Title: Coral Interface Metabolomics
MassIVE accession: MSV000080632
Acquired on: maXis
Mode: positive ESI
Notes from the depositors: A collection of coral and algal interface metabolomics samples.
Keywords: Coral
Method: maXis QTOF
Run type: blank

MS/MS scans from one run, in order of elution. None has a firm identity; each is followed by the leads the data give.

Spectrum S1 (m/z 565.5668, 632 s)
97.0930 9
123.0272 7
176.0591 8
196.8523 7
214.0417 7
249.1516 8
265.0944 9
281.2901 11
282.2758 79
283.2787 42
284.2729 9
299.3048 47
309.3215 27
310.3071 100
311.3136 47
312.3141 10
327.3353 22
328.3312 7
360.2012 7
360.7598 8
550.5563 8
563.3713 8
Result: Best ion formula, uncertain: C36H73N2O2+. Some main peaks are unassigned, so the spectrum may be mixed.

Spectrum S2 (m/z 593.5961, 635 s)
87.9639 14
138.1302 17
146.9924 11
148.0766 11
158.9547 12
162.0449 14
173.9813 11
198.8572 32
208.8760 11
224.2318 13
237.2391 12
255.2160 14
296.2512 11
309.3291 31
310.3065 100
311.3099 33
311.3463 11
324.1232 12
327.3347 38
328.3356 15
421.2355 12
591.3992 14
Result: Ion C38H77N2O2+, likely [M+H]+ of C38H76N2O2; structure open. Some main peaks are unassigned, so the spectrum may be mixed.

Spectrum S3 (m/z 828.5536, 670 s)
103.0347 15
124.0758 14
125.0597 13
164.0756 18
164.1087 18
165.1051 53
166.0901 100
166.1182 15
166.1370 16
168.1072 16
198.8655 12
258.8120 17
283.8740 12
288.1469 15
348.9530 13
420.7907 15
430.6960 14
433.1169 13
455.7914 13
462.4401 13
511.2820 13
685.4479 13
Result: Fragments with one fitting formula: 125.0597 C7H9O2+, 124.0758 C7H10NO+.
